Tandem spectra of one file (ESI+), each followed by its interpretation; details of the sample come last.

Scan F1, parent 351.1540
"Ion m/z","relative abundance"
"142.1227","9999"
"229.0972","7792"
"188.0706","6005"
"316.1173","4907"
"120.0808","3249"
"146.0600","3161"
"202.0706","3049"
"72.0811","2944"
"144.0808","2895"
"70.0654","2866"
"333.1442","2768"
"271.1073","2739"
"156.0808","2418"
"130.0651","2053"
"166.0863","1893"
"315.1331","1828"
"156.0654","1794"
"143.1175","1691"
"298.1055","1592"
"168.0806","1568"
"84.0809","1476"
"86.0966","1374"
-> Likely metal adduct ion. (p = 0.54). Retention time: 74 s.

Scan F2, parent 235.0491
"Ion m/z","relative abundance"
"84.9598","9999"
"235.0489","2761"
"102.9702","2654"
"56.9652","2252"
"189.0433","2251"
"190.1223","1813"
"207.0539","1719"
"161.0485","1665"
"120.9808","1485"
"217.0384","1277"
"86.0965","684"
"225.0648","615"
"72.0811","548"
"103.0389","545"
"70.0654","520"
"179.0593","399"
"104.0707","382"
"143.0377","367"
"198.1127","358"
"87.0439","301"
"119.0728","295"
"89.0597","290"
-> Likely calcium adduct ion: CaC7H15O6+. (p = 0.77). Retention time: 75 s.

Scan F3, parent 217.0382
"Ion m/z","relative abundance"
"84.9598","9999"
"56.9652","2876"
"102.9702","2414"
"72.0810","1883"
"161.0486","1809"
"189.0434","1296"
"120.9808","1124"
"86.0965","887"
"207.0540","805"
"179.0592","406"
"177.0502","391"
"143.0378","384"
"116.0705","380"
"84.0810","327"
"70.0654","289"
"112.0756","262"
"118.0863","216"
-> Likely calcium adduct ion: CaC7H13O5+. (p = 0.56). Retention time: 76 s.

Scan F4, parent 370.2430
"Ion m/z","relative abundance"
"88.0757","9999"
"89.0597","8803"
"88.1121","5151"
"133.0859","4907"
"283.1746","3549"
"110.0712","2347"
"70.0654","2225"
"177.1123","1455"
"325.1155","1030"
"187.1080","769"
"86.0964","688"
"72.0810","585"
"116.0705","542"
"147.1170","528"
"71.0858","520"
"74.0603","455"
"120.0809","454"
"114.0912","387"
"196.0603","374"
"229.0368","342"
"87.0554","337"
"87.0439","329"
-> Tentative composition C16H36NO8+. (p = 0.54). Retention time: 79 s.
Chance of each structure for C16H35NO8 [M+H]+: 0.20 OCCNCCOCCOCCOCCOCCOCCOCCO; 0.18 NCCOCCOCCOCCOCCOCCOCCOCCO; 0.62 not listed
Peak assignments: 70.0654: C4H8N+; 71.0858: C5H11+; 72.0810: C4H10N+; 74.0603: C3H8NO+; 86.0964: C5H12N+; 88.0757: C4H10NO+; 88.1121: C5H14N+; 89.0597: C4H9O2+; 116.0705: C5H10NO2+; 120.0809: C8H10N+; 147.1170: C11H15+; 177.1123: C8H17O4+; 283.1746: C12H27O7+

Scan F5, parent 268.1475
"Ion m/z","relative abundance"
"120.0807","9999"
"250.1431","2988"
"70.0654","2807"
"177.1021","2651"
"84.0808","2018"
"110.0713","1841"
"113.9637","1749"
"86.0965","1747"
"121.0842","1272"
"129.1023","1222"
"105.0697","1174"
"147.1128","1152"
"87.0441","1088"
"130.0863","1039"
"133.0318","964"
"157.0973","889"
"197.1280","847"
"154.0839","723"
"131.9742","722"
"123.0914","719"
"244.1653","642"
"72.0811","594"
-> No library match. Ranked ion formulas (unconfirmed): C13H22N3OS+ 0.11. By mass alone: 129.1023 C6H13N2O+, 123.0914 C7H11N2+, 120.0807 C8H10N+, 110.0713 C5H8N3+, 105.0697 C8H9+, 86.0965 C5H12N+, 84.0808 C5H10N+, 72.0811 C4H10N+, 70.0654 C4H8N+. Retention time: 88 s.

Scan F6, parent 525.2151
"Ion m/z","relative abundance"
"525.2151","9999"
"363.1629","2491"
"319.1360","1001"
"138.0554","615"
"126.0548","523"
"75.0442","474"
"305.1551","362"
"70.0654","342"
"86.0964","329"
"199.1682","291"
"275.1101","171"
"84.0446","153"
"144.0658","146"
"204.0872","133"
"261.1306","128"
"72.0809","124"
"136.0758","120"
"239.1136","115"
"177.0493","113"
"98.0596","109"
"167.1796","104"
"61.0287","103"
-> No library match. No formula scored well. Losses from the precursor: C6H10O5 to 363.1629. By mass alone: 144.0658 C6H10NO3+, 138.0554 C7H8NO2+, 126.0548 C6H8NO2+, 86.0964 C5H12N+, 84.0446 C4H6NO+, 75.0442 C3H7O2+, 70.0654 C4H8N+. Retention time: 88 s.

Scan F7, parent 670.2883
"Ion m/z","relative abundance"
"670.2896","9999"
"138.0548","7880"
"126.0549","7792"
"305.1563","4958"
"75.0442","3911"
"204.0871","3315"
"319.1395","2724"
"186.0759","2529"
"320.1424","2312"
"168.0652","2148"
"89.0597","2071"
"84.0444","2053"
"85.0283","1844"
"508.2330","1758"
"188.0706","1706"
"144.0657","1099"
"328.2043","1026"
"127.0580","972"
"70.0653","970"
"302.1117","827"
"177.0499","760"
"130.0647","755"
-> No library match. Ranked ion formulas (unconfirmed): C32H48NO12S+ 0.54. Assuming C32H48NO12S+: fragments: 508.2330 C29H34NO7+, 328.2043 C24H26N+, 320.1424 C24H18N+, 319.1395 C14H23O8+, 305.1563 C18H25O2S+, 204.0871 C8H14NO5+, 188.0706 C11H10NO2+, 186.0759 C8H12NO4+, 168.0652 C8H10NO3+, 89.0597 C4H9O2+, 85.0283 C4H5O2+, 75.0442 C3H7O2+. Retention time: 89 s.

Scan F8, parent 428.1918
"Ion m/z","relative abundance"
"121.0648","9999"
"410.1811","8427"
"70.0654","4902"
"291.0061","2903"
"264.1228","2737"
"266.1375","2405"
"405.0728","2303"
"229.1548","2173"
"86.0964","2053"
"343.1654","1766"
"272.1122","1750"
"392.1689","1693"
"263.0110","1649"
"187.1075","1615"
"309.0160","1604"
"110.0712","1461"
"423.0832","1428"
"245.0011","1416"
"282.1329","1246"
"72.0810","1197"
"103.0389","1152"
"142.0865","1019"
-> Tentative composition C20H30NO9+. (p = 0.63). Retention time: 89 s.
Peak assignments: 70.0654: C4H8N+; 72.0810: C4H10N+; 86.0964: C5H12N+; 103.0389: C4H7O3+; 121.0648: C8H9O+; 142.0865: C7H12NO2+; 264.1228: C14H18NO4+; 266.1375: C14H20NO4+; 272.1122: C12H18NO6+; 282.1329: C14H20NO5+; 392.1689: C20H26NO7+; 410.1811: C20H28NO8+

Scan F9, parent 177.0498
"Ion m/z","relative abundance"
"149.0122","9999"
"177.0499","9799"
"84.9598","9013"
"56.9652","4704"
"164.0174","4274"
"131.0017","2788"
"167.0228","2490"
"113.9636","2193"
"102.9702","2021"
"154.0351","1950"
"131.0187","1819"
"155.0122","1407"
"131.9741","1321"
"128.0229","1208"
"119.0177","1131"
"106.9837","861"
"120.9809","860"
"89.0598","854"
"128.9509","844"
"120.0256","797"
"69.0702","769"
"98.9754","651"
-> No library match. No formula scored well. Retention time: 89 s.

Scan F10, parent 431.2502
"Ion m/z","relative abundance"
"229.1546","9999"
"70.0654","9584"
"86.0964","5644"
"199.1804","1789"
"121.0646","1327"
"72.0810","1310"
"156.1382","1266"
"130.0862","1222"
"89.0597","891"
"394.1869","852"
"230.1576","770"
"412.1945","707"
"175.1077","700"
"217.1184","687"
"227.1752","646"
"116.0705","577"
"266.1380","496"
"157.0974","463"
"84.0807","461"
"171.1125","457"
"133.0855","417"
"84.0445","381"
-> Tentative composition C19H35N4O7+. This scan alone may not settle the call. (p = 0.77). Retention time: 91 s.
Peak assignments: 70.0654: C4H8N+; 72.0810: C4H10N+; 84.0807: C5H10N+; 86.0964: C5H12N+; 89.0597: C4H9O2+; 116.0705: C5H10NO2+; 121.0646: C8H9O+; 130.0862: C6H12NO2+; 156.1382: C9H18NO+; 157.0974: C7H13N2O2+; 171.1125: C8H15N2O2+; 175.1077: C7H15N2O3+; 199.1804: C11H23N2O+; 217.1184: C9H17N2O4+; 227.1752: C12H23N2O2+; 229.1546: C11H21N2O3+; 266.1380: C14H20NO4+

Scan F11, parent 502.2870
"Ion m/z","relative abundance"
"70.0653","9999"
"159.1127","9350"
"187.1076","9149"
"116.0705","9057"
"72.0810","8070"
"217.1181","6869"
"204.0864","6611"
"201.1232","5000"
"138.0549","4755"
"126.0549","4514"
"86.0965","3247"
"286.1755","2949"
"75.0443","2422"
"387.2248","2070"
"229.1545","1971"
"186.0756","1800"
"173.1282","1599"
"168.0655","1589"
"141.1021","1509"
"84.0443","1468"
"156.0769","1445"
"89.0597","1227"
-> Tentatively CC(C)C(NC(=O)C(N)CO)C(=O)NC(C(=O)NC(C(=O)N1CCCC1C(=O)O)C(C)O)C(C)C or a related isomer (C22H39N5O8, [M+H]+). (p = 0.50). Retention time: 91 s.
Chance of each structure for C22H39N5O8 [M+H]+: 0.15 CC(C)C(NC(=O)C(N)CO)C(=O)NC(C(=O)NC(C(=O)N1CCCC1C(=O)O)C(C)O)C(C)C; 0.85 not listed
Peak assignments: 70.0653: C4H8N+; 72.0810: C4H10N+; 75.0443: C3H7O2+; 84.0443: C4H6NO+; 86.0965: C5H12N+; 89.0597: C4H9O2+; 116.0705: C5H10NO2+; 126.0549: C6H8NO2+; 138.0549: C7H8NO2+; 141.1021: C7H13N2O+; 156.0769: C6H10N3O2+; 159.1127: C7H15N2O2+; 168.0655: C8H10NO3+; 173.1282: C8H17N2O2+; 186.0756: C8H12NO4+; 187.1076: C8H15N2O3+; 201.1232: C9H17N2O3+; 204.0864: C8H14NO5+; 217.1181: C9H17N2O4+; 229.1545: C11H21N2O3+; 286.1755: C13H24N3O4+; 387.2248: C17H31N4O6+

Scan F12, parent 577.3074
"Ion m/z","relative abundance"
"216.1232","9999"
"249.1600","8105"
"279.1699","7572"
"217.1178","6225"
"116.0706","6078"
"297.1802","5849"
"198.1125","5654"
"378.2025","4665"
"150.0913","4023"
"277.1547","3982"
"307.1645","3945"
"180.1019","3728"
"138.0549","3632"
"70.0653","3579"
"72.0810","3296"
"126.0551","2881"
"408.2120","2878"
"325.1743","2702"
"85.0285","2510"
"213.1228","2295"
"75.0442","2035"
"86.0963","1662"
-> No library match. Ranked ion formulas (unconfirmed): C25H45N4O11+ 0.14. By mass alone: 150.0913 C9H12NO+, 138.0549 C7H8NO2+, 126.0551 C6H8NO2+, 116.0706 C5H10NO2+, 86.0963 C5H12N+, 85.0285 C4H5O2+, 75.0442 C3H7O2+, 72.0810 C4H10N+, 70.0653 C4H8N+. Retention time: 92 s.

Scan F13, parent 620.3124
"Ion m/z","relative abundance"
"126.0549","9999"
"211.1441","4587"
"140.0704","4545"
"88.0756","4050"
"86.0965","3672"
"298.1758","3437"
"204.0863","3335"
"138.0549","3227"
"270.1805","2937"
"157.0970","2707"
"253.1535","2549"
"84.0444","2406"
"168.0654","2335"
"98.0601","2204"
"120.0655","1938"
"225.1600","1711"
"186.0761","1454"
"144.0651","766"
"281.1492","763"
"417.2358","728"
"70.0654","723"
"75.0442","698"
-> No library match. Ranked ion formulas (unconfirmed): C26H46N5O12+ 0.13. By mass alone: 168.0654 C8H10NO3+, 157.0970 C7H13N2O2+, 144.0651 C6H10NO3+, 140.0704 C7H10NO2+, 138.0549 C7H8NO2+, 126.0549 C6H8NO2+, 120.0655 C4H10NO3+, 98.0601 C5H8NO+, 88.0756 C4H10NO+, 86.0965 C5H12N+, 84.0444 C4H6NO+, 75.0442 C3H7O2+, 70.0654 C4H8N+. Retention time: 92 s.

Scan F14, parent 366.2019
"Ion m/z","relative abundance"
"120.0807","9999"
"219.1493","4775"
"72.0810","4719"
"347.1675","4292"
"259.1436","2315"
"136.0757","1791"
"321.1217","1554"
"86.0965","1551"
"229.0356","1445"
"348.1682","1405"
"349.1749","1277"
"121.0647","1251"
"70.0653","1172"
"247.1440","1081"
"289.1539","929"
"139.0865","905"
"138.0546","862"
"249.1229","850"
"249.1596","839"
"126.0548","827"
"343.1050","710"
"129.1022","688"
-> Tentatively Thr-Phe-Val, CC(C)C(NC(=O)C(Cc1ccccc1)NC(=O)C(N)C(C)O)C(=O)O or a related isomer (C18H27N3O5, [M+H]+). (p = 0.51). Retention time: 93 s.
Peak assignments: 70.0653: C4H8N+; 72.0810: C4H10N+; 86.0965: C5H12N+; 120.0807: C8H10N+; 121.0647: C8H9O+; 126.0548: C6H8NO2+; 129.1022: C6H13N2O+; 136.0757: C8H10NO+; 138.0546: C7H8NO2+; 139.0865: C7H11N2O+; 219.1493: C13H19N2O+; 247.1440: C14H19N2O2+; 249.1229: C13H17N2O3+; 249.1596: C14H21N2O2+; 259.1436: C15H19N2O2+; 289.1539: C16H21N2O3+

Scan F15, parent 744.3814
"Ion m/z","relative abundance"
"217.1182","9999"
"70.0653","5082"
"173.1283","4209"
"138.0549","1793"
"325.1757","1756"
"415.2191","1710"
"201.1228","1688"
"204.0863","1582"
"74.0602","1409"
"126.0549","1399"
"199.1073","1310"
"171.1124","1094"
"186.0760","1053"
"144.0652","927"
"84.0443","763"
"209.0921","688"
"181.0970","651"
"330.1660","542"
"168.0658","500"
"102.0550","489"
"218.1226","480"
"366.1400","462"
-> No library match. No formula scored well. By mass alone: 173.1283 C8H17N2O2+, 168.0658 C8H10NO3+, 144.0652 C6H10NO3+, 138.0549 C7H8NO2+, 126.0549 C6H8NO2+, 84.0443 C4H6NO+, 74.0602 C3H8NO+, 70.0653 C4H8N+. Retention time: 93 s.

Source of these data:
Sample origin: Homo sapiens
Instrument: Q Exactive
Study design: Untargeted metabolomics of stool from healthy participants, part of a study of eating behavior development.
Run details: clinical group: healthy; extract: ethanol-water (9:1); material: stool; method: C18 RP-UHPLC, Q Exactive, positive mode
Project: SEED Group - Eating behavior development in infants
